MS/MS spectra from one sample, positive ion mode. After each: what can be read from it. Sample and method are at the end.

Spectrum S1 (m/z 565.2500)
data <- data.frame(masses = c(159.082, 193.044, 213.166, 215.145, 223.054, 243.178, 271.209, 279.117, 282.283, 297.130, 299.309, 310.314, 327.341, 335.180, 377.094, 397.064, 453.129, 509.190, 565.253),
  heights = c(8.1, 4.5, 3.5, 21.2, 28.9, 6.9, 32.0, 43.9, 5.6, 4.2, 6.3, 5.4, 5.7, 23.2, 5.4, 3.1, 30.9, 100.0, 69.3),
  ion = c("C11H11O+", NA, NA, "C15H19O+", NA, "C17H23O+", "C19H27O+", NA, NA, NA, NA, NA, NA, NA, "C15H23O7P2+", NA, "C21H27O7P2+", "C25H35O7P2+ loss of C4H8", "C29H43O7P2+ (precursor)"))
Result: Ion formula probably C29H43O7P2+. Estimated probability 0.58. It comes off at 44.7 min.

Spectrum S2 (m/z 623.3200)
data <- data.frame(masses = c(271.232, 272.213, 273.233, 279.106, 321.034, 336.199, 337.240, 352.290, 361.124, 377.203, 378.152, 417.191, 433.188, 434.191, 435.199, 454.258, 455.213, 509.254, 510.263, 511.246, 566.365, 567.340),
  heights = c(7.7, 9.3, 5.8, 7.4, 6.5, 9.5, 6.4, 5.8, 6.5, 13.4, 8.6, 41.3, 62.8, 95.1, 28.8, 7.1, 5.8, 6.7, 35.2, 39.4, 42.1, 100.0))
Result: Ion formula probably C33H51O7P2+. The selected precursor is its M+2 isotope peak. It comes off at 44.7 min.

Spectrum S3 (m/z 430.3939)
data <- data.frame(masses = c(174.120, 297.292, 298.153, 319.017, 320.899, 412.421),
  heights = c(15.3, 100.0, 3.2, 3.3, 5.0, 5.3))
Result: The ion is C25H52NO4+. A better scan would help confirm this. Some main peaks are unassigned, so the spectrum may be mixed. It comes off at 45.2 min.

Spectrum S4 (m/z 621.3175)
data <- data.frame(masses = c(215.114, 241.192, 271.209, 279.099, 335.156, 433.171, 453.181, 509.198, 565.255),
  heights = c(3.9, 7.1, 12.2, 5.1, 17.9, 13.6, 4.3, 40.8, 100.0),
  ion = c(NA, NA, "C19H27O+", NA, NA, "C23H31O4P2+", NA, NA, "C29H43O7P2+ loss of C4H8"))
Result: C33H51O7P2+; most likely C33H50O7P2 as [M+H]+. No structure assigned. A better scan would help confirm this. Estimated probability 0.89. It comes off at 45.7 min.
Ranked candidates for C33H50O7P2 [M+H]+: CC(C)(C)c1ccc(OP2OCC3(CO2)COP(=O)(Oc2ccc(C(C)(C)C)cc2C(C)(C)C)OC3)c(C(C)(C)C)c1 0.29; CC(C)(C)c1ccc(OP2(=O)OCC3(CO2)COP(=O)(c2ccc(C(C)(C)C)cc2C(C)(C)C)OC3)c(C(C)(C)C)c1 (in silico) 0.03; none of these 0.68

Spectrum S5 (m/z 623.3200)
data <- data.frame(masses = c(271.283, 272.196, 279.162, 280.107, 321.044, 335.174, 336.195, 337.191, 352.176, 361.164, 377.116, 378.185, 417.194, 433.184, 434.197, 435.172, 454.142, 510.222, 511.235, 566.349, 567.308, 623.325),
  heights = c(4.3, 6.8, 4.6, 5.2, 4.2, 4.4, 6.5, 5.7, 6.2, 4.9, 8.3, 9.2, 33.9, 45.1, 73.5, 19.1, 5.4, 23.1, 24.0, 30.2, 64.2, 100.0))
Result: Ion formula probably C33H51O7P2+. The selected precursor is its M+2 isotope peak. It comes off at 45.8 min.

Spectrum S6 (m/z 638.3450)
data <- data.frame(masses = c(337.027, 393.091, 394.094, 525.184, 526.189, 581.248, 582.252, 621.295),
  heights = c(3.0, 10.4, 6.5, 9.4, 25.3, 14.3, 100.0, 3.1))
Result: Ion formula probably C33H54NO7P2+. Another ion of the same compound would help confirm this. Some main peaks are unassigned, so the spectrum may be mixed. It comes off at 46.8 min.

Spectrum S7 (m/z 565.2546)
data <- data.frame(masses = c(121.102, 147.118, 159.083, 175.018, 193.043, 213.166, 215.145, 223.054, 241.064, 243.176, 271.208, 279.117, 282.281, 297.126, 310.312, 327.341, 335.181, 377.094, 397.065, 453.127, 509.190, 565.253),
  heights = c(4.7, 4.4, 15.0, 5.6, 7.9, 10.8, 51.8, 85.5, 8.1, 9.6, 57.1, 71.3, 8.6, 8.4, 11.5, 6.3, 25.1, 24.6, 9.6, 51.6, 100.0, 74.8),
  ion = c("C9H13+", "C11H15+", "C11H11O+", "C6H8O4P+", NA, "C16H21+", "C15H19O+", NA, "C11H14O4P+", "C17H23O+", "C19H27O+", NA, NA, "C15H22O4P+", NA, NA, NA, "C15H23O7P2+", "C17H19O7P2+", "C21H27O7P2+", "C25H35O7P2+ loss of C4H8", "C29H43O7P2+ (precursor)"))
Result: Ion formula probably C29H43O7P2+. Estimated probability 0.58. It comes off at 46.8 min.

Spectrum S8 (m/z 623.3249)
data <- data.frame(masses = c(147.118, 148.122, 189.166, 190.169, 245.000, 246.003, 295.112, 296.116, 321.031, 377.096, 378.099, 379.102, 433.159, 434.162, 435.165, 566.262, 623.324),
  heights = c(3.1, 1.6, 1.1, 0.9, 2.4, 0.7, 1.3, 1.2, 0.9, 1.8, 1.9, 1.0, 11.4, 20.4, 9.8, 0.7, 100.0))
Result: Ion formula probably C33H51O7P2+. The selected precursor is its M+2 isotope peak. Estimated probability 0.53. It comes off at 46.8 min.

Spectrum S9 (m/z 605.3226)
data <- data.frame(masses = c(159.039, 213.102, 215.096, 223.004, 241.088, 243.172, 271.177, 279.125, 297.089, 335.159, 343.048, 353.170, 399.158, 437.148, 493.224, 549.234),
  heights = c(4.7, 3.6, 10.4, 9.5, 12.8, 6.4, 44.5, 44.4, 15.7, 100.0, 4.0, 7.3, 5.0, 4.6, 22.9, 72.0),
  ion = c(NA, NA, "C7H21O3P2+", NA, NA, NA, NA, NA, NA, NA, NA, NA, NA, NA, NA, NA))
Result: Likely Bis (2,4-di-tert-butylphenyl) pentaerythritol diphosphite, CC(C)(C)c1ccc(OP2OCC3(CO2)COP(Oc2ccc(C(C)(C)C)cc2C(C)(C)C)OC3)c(C(C)(C)C)c1 (C33H50O6P2, [M+H]+). A better scan would help confirm this. Estimated probability 0.73. It comes off at 47.0 min.
Ranked candidates for C33H50O6P2 [M+H]+: Bis (2,4-di-tert-butylphenyl) pentaerythritol diphosphite, CC(C)(C)c1ccc(OP2OCC3(CO2)COP(Oc2ccc(C(C)(C)C)cc2C(C)(C)C)OC3)c(C(C)(C)C)c1 0.73; none of these 0.27

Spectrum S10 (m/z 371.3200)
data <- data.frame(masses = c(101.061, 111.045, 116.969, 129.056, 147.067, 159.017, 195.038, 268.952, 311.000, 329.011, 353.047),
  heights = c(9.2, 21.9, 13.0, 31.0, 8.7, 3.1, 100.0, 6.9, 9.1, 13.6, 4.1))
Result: The ion is C22H43O4+. Some main peaks are unassigned, so the spectrum may be mixed. It comes off at 47.0 min.

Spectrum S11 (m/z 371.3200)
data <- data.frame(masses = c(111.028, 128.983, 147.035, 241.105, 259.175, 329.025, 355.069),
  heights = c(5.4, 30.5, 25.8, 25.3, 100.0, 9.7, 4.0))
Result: The ion is C22H43O4+. A better scan would help confirm this. Some main peaks are unassigned, so the spectrum may be mixed. It comes off at 47.0 min.

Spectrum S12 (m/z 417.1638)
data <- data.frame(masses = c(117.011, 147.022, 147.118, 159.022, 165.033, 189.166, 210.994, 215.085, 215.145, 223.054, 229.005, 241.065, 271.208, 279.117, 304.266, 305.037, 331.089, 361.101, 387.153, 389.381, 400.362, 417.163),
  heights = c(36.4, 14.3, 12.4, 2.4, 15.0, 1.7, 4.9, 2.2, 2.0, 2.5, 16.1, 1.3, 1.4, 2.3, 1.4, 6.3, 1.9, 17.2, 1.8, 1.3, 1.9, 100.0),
  ion = c(NA, "C5H8O3P+", "C11H15+", "C6H8O3P+", NA, "C14H21+", NA, NA, "C15H19O+", NA, NA, NA, NA, NA, NA, "C11H15O6P2+", "C14H21O5P2+ loss of C5H10O", "C15H23O6P2+ loss of C4H8", "C18H29O5P2+ loss of CH2O", NA, NA, "C19H31O6P2+ (precursor)"))
Result: [M+H]+ of C19H30O6P2; a weak lead is CC(C)(C)c1ccc(OP2OCC3(COP(O)OC3)CO2)c(C(C)(C)C)c1 or something close to it. Estimated probability 0.52. It comes off at 47.1 min.
Ranked candidates for C19H30O6P2 [M+H]+: CC(C)(C)c1ccc(OP2OCC3(COP(O)OC3)CO2)c(C(C)(C)C)c1 0.35; CC(C)(C)c1cccc(C(C)(C)C)c1OP1OCC2(COP(O)OC2)CO1 (in silico) 0.03; none of these 0.62

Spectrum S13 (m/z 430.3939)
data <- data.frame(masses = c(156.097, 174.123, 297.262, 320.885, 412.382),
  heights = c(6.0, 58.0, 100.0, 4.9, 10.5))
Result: The ion is C25H52NO4+. A better scan would help confirm this. It comes off at 47.4 min.

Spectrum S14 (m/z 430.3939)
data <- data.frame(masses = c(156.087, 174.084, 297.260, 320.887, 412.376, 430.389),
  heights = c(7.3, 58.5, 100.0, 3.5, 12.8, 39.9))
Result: The ion is C25H52NO4+. A better scan would help confirm this. Some main peaks are unassigned, so the spectrum may be mixed. It comes off at 47.4 min.

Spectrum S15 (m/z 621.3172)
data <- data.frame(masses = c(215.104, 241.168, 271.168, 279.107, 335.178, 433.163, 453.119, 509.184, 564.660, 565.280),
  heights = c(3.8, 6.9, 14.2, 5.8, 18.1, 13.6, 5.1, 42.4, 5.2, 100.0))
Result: The ion is C33H51O7P2+. A better scan would help confirm this. It comes off at 47.8 min.

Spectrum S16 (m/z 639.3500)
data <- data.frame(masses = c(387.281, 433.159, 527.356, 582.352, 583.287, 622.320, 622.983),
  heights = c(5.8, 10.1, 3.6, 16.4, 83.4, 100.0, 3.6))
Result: Neutral losses: C4H8 to 583.287. Formula candidates: C27H51N4O13+ (84% of fragment height); C39H47N2O6+ (84% of fragment height); C32H51N2O11+ (84% of fragment height). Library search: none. It comes off at 47.9 min.

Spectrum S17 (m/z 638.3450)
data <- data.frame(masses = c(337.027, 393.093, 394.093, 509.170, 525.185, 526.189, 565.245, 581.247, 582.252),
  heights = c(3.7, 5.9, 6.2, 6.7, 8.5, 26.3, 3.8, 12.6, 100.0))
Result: Ion formula probably C33H54NO7P2+. Another ion of the same compound would help confirm this. Some main peaks are unassigned, so the spectrum may be mixed. It comes off at 47.9 min.

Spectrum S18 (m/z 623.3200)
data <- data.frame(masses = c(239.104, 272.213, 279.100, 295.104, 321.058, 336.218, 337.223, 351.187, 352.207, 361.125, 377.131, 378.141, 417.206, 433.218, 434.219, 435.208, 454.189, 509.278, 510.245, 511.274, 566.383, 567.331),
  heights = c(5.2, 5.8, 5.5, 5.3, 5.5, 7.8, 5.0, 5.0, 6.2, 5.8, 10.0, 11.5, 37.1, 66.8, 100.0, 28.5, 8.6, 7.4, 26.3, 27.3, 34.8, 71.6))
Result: Ion formula probably C33H51O7P2+. The selected precursor is its M+2 isotope peak. It comes off at 47.9 min.

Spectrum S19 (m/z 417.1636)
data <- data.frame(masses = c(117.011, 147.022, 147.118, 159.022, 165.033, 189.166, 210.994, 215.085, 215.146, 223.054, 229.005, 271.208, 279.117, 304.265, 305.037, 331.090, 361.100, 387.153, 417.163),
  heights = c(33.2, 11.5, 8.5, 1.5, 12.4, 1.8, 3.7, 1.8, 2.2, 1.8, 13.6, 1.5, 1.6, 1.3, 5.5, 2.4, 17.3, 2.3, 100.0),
  ion = c(NA, "C5H8O3P+", "C11H15+", "C6H8O3P+", NA, "C14H21+", "C5H9O5P2+", NA, "C15H19O+", NA, NA, NA, NA, NA, "C11H15O6P2+", "C14H21O5P2+ loss of C5H10O", "C15H23O6P2+ loss of C4H8", "C18H29O5P2+ loss of CH2O", "C19H31O6P2+ (precursor)"))
Result: [M+H]+ of C19H30O6P2; a weak lead is CC(C)(C)c1ccc(OP2OCC3(COP(O)OC3)CO2)c(C(C)(C)C)c1 or something close to it. Estimated probability 0.52. It comes off at 48.1 min.
Ranked candidates for C19H30O6P2 [M+H]+: CC(C)(C)c1ccc(OP2OCC3(COP(O)OC3)CO2)c(C(C)(C)C)c1 0.35; CC(C)(C)c1cccc(C(C)(C)C)c1OP1OCC2(COP(O)OC2)CO1 (in silico) 0.03; none of these 0.62

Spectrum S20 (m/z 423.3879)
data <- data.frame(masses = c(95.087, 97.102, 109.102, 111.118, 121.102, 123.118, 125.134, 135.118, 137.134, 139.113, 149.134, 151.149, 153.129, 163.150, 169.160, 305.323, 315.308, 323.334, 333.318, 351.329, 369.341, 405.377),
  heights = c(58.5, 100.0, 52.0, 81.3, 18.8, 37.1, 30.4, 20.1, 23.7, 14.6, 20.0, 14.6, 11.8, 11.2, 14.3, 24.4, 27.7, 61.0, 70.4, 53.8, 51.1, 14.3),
  ion = c("C7H11+", "C7H13+", "C8H13+", "C8H15+", "C9H13+", "C9H15+", "C9H17+", "C10H15+", "C10H17+", "C9H15O+", "C11H17+", "C11H19+", "C10H17O+", "C12H19+", "C11H21O+", "C22H41+", NA, "C22H43O+", "C23H41O+ loss of C4H10O2", "C23H43O2+ loss of C4H8O", "C23H45O3+ loss of C4H6", "C27H49O2+ loss of H2O"))
Result: Ion formula probably C27H51O3+. Estimated probability 0.81. It comes off at 48.2 min.

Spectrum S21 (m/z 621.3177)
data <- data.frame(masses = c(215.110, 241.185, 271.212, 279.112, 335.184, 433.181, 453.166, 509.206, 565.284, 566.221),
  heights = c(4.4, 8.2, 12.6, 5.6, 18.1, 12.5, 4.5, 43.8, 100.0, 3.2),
  ion = c("C14H15O2+", NA, NA, NA, NA, NA, "C22H31O6P2+", NA, "C30H47O6P2+ loss of C3H4O", NA))
Result: C33H51O7P2+; most likely C33H50O7P2 as [M+H]+. No structure assigned. Class: Benzene and substituted derivatives. A better scan would help confirm this. Estimated probability 0.89. It comes off at 48.9 min.
Ranked candidates for C33H50O7P2 [M+H]+: CC(C)(C)c1ccc(OP2OCC3(CO2)COP(=O)(Oc2ccc(C(C)(C)C)cc2C(C)(C)C)OC3)c(C(C)(C)C)c1 0.29; CC(C)(C)c1ccc(OP2(=O)OCC3(CO2)COP(=O)(c2ccc(C(C)(C)C)cc2C(C)(C)C)OC3)c(C(C)(C)C)c1 (in silico) 0.03; none of these 0.68

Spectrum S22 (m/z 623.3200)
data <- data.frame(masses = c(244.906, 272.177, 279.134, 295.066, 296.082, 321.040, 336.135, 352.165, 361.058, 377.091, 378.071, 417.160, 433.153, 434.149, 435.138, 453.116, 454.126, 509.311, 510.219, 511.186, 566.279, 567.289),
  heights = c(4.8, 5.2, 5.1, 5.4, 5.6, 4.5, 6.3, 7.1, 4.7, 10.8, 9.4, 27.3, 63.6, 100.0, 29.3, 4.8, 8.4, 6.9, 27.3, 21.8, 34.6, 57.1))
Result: Ion formula probably C33H51O7P2+. The selected precursor is its M+2 isotope peak. Estimated probability 0.57. It comes off at 48.9 min.

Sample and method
Species: Mus musculus
Acquired on: LTQ Orbitrap Velos
Preparation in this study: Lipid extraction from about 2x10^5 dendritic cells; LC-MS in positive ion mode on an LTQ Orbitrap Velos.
This injection: treatment: West Nile virus wild type (WNV-NY); method: lipidomics, positive mode, LTQ Orbitrap Velos; time: 12 h; material: dendritic cells
Study: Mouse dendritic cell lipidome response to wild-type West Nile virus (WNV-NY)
